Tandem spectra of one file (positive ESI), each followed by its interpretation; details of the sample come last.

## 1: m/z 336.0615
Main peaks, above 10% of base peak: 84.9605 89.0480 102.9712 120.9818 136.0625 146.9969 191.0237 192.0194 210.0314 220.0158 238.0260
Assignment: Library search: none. Formula candidates: C10H20KNO7P+ (score 0.22, explains 71%). Observed at 4.5 min.

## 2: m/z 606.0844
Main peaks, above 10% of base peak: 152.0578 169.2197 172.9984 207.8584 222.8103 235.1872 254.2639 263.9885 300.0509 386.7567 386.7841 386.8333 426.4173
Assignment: [M+H]+ of C16H25N5O16P2; probably Guanosine diphosphate mannose, Nc1nc2c(ncn2C2OC(COP(=O)(O)OP(=O)(O)OC3OC(CO)C(O)C(O)C3O)C(O)C2O)c(=O)[nH]1 or a near isomer. Observed at 5.2 min.

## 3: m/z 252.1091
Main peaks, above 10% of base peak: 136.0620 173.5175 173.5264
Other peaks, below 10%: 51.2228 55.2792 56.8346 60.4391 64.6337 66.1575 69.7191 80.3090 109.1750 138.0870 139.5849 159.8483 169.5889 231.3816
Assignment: Ion C10H14N5O3+, likely [M+H]+ of C10H13N5O3; structure open. Estimated probability 0.78. Observed at 5.2 min.
Structure candidates for C10H13N5O3 [M+H]+, most likely first: cordycepin, Nc1ncnc2c1ncn2C1OC(CO)CC1O: 0.30; 5'-deoxyadenosine, CC1OC(n2cnc3c(N)ncnc32)C(O)C1O: 0.06; Deoxyadenosine, Nc1ncnc2c1ncn2C1CC(O)C(CO)O1: 0.03; not listed: 0.61
Peak assignments: 136.0620 C5H6N5+

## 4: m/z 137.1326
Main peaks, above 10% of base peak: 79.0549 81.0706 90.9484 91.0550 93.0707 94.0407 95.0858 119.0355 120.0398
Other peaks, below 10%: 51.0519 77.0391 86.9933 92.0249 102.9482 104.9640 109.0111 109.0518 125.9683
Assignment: Ion formula C10H17+; adduct and structure open. Estimated probability 0.97. Observed at 4.5 min.
Peak assignments: 79.0549 C6H7+; 81.0706 C6H9+; 93.0707 C7H9+; 95.0858 C7H11+

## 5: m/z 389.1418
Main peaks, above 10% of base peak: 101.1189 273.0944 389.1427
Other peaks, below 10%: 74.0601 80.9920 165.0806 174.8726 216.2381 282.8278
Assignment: Ion formula probably C15H26NaO10+. Estimated probability 0.51. Observed at 4.2 min.
Peak assignments: 273.0944 C10H18NaO7+; 389.1427 C15H26NaO10+ precursor

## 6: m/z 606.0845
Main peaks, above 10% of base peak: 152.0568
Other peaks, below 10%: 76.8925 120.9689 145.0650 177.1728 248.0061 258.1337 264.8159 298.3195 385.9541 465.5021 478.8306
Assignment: [M+H]+ of C16H25N5O16P2; probably Guanosine diphosphate mannose, Nc1nc2c(ncn2C2OC(COP(=O)(O)OP(=O)(O)OC3OC(CO)C(O)C(O)C3O)C(O)C2O)c(=O)[nH]1 or a near isomer. Estimated probability 0.73. Observed at 4.3 min.
Structure candidates for C16H25N5O16P2 [M+H]+, most likely first: Guanosine diphosphate mannose, Nc1nc2c(ncn2C2OC(COP(=O)(O)OP(=O)(O)OC3OC(CO)C(O)C(O)C3O)C(O)C2O)c(=O)[nH]1: 0.39; Nc1nc2c(ncn2C2OC(COP(=O)(OC(CO)C(O)C(O)C(O)C=O)OP(=O)(O)O)C(O)C2O)c(=O)[nH]1: 0.05; NC1=NC(=O)C2N=CN(C3OC(COP(=O)(O)OP(=O)(O)OC4OC(CO)C(O)C(O)C4O)C(O)C3O)C2=N1: 0.04; Nc1nc2c(ncn2C2OC(C(OP(=O)(O)OP(=O)(O)O)C3OC(CO)C(O)C(O)C3O)C(O)C2O)c(=O)[nH]1: 0.03; not listed: 0.49
Peak assignments: 120.9689 C2H2O4P+; 152.0568 C5H6N5O+; 385.9541 C6H6N5O11P2+

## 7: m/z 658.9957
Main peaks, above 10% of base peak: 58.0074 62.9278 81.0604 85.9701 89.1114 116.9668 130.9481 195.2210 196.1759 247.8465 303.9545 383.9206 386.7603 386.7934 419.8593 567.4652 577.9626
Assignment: Reads as inorganic or metal-containing ion. Estimated probability 0.65. Observed at 2.6 min.

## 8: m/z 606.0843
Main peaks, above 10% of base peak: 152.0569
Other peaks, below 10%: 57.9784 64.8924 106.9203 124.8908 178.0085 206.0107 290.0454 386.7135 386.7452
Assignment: [M+H]+ of C16H25N5O16P2; a weak lead is Guanosine diphosphate mannose, Nc1nc2c(ncn2C2OC(COP(=O)(O)OP(=O)(O)OC3OC(CO)C(O)C(O)C3O)C(O)C2O)c(=O)[nH]1 or something close to it. Likely class: Purine nucleotides. Estimated probability 0.61. Observed at 3.6 min.
Structure candidates for C16H25N5O16P2 [M+H]+, most likely first: Guanosine diphosphate mannose, Nc1nc2c(ncn2C2OC(COP(=O)(O)OP(=O)(O)OC3OC(CO)C(O)C(O)C3O)C(O)C2O)c(=O)[nH]1: 0.61; Nc1nc2c(ncn2C2OC(COP(=O)(OC(CO)C(O)C(O)C(O)C=O)OP(=O)(O)O)C(O)C2O)c(=O)[nH]1: 0.08; Nc1nc2c(ncn2C2OC(C(OP(=O)(O)OP(=O)(O)O)C3OC(CO)C(O)C(O)C3O)C(O)C2O)c(=O)[nH]1: 0.04; not listed: 0.27
Peak assignments: 152.0569 C5H6N5O+

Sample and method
Acquired on: Thermo Fusion
Run type: standard
Material: metabolite standards
Study: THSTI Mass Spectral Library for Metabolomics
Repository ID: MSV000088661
